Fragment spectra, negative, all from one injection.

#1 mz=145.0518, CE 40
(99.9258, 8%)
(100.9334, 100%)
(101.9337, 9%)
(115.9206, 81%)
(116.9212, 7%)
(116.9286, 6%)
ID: Reads as inorganic or metal-containing ion. (p = 0.80) The spectrum may be mixed. Eluted at 950 s.

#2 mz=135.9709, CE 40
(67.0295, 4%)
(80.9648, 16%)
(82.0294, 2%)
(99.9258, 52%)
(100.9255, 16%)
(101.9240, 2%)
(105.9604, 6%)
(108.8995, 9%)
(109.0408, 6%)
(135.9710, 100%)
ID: C2H2NO4S-; most likely C2H3NO4S as [M-H]-. No structure assigned. The spectrum may be mixed. Eluted at 955 s.

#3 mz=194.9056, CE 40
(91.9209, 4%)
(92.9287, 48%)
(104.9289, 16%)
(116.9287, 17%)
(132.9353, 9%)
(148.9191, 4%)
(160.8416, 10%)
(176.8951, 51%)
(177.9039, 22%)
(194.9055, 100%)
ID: Reads as inorganic or metal-containing ion. (p = 0.80) The spectrum may be mixed. Eluted at 955 s.

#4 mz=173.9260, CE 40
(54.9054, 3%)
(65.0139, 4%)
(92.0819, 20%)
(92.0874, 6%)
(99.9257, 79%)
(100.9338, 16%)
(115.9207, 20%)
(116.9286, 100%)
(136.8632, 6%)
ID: Reads as inorganic or metal-containing ion. (p = 0.80). Eluted at 941 s.

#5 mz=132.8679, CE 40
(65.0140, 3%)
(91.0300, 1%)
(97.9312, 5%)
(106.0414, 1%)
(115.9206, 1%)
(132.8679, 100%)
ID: No formula scored well. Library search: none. Eluted at 953 s.

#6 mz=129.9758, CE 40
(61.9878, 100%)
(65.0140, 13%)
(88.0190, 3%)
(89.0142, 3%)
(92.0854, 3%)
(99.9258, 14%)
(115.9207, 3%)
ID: Reads as inorganic or metal-containing ion. (p = 0.80) The spectrum may be mixed. Eluted at 955 s.

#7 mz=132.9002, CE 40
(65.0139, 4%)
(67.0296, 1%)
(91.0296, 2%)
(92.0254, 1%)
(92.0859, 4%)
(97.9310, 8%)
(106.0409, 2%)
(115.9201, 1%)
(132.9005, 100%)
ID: No formula scored well. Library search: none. The spectrum may be mixed. Eluted at 954 s.

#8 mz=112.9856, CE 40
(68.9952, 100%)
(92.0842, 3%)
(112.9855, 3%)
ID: [M-H]- of C2HF3O2; a weak lead is Trifluoroacetic acid, O=C(O)C(F)(F)F or something close to it. Class: Carboxylic acids and derivatives. (p = 0.51). Eluted at 957 s.
Candidates for C2HF3O2 [M-H]-, with the chance of each: Trifluoroacetic acid, O=C(O)C(F)(F)F (0.48); something else (0.52)
Annotated peaks: 68.9952: CF3- (loss of CO2); 112.9855: C2F3O2- (precursor)

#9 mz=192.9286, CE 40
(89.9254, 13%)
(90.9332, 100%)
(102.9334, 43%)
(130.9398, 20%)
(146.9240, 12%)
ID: Reads as inorganic or metal-containing ion. (p = 0.80). Eluted at 942 s.

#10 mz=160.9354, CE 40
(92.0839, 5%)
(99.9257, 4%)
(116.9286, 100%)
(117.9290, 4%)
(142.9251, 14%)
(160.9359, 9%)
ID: Reads as inorganic or metal-containing ion. (p = 0.80). Eluted at 956 s.

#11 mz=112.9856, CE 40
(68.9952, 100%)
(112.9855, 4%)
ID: [M-H]- of C2HF3O2, probably Trifluoroacetic acid, O=C(O)C(F)(F)F. Class: Carboxylic acids and derivatives. (p = 0.81). Eluted at 946 s.
Candidates for C2HF3O2 [M-H]-, with the chance of each: Trifluoroacetic acid, O=C(O)C(F)(F)F (0.81); something else (0.19)
Annotated peaks: 68.9952: CF3- (loss of CO2); 112.9855: C2F3O2- (precursor)

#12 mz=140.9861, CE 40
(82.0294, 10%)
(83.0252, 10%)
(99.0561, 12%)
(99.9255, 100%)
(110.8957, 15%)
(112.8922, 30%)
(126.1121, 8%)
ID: Reads as inorganic or metal-containing ion. (p = 0.80). Eluted at 944 s.

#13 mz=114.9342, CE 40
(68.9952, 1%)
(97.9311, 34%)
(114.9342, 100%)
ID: Reads as inorganic or metal-containing ion. A better scan would help confirm this. (p = 0.78). Eluted at 939 s.

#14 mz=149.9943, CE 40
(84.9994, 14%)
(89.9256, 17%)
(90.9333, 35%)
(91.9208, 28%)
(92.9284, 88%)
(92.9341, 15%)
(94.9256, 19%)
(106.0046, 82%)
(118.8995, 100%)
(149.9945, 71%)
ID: Reads as inorganic or metal-containing ion. (p = 0.80). Eluted at 946 s.

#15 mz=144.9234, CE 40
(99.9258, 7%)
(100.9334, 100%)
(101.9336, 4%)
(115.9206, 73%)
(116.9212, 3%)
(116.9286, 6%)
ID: Reads as inorganic or metal-containing ion. (p = 0.80). Eluted at 956 s.

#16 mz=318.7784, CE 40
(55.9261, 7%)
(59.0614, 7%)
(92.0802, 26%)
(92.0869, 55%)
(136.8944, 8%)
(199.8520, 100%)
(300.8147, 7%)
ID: Reads as inorganic or metal-containing ion. A better scan would help confirm this. (p = 0.78). Eluted at 939 s.

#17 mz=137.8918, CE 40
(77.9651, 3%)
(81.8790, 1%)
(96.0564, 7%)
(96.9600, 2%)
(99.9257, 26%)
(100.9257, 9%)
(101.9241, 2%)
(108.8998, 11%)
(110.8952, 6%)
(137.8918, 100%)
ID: Reads as inorganic or metal-containing ion. (p = 0.80). Eluted at 954 s.

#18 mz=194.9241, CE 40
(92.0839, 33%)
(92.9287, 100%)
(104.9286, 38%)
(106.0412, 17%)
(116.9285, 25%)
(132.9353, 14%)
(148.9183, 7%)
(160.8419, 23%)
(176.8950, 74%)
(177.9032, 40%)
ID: Reads as inorganic or metal-containing ion. (p = 0.80). Eluted at 942 s.

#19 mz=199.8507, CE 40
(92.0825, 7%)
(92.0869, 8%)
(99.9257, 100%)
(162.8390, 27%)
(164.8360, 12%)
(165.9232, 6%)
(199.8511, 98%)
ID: Reads as inorganic or metal-containing ion. (p = 0.80). Eluted at 939 s.

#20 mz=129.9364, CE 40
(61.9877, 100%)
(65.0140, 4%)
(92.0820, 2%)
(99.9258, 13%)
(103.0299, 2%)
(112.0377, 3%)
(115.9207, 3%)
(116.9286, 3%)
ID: Reads as inorganic or metal-containing ion. (p = 0.80) The spectrum may be mixed. Eluted at 950 s.

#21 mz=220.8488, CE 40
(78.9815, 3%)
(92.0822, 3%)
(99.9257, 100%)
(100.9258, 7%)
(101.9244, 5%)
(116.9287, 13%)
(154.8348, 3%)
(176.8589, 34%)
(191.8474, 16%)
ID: Reads as inorganic or metal-containing ion. (p = 0.80). Eluted at 950 s.

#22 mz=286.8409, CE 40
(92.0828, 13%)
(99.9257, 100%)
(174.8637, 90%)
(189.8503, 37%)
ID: Reads as inorganic or metal-containing ion. (p = 0.80). Eluted at 952 s.

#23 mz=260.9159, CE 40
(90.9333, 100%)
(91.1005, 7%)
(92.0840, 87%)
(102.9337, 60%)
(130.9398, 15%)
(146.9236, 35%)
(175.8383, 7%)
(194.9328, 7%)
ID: Reads as inorganic or metal-containing ion. (p = 0.80). Eluted at 939 s.

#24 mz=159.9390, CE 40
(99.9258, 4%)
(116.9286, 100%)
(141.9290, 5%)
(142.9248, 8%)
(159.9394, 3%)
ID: Reads as inorganic or metal-containing ion. (p = 0.80). Eluted at 952 s.

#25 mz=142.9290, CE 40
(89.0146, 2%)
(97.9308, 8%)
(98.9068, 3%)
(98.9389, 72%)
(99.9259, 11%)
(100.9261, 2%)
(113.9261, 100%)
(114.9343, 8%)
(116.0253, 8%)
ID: Reads as inorganic or metal-containing ion. (p = 0.80). Eluted at 948 s.

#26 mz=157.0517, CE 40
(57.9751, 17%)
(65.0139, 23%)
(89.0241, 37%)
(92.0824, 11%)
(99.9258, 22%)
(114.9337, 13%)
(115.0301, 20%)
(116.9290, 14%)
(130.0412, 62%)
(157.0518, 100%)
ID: C8H5N4-; most likely C8H6N4 as [M-H]-. No structure assigned. Eluted at 951 s.

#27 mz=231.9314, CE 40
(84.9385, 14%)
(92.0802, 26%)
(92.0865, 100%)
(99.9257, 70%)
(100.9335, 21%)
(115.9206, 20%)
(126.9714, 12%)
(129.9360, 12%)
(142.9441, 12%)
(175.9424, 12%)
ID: Reads as inorganic or metal-containing ion. A better scan would help confirm this. (p = 0.78). Eluted at 948 s.

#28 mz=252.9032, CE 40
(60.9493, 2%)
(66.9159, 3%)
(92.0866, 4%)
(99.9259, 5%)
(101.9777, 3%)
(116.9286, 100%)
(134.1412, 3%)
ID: Reads as inorganic or metal-containing ion. (p = 0.80). Eluted at 946 s.

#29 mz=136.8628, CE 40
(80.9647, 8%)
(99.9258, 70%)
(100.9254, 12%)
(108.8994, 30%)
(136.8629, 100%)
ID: Reads as inorganic or metal-containing ion. (p = 0.80) The spectrum may be mixed. Eluted at 949 s.

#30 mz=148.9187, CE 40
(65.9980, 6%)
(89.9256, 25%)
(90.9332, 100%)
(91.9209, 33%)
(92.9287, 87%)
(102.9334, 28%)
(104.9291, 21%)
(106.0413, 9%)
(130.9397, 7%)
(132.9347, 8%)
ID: Reads as inorganic or metal-containing ion. (p = 0.80). Eluted at 947 s.

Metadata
Sample origin: Canis lupus familiaris
Mass spectrometer: Thermo Q Exactive Orbitrap
Material: serum
Sample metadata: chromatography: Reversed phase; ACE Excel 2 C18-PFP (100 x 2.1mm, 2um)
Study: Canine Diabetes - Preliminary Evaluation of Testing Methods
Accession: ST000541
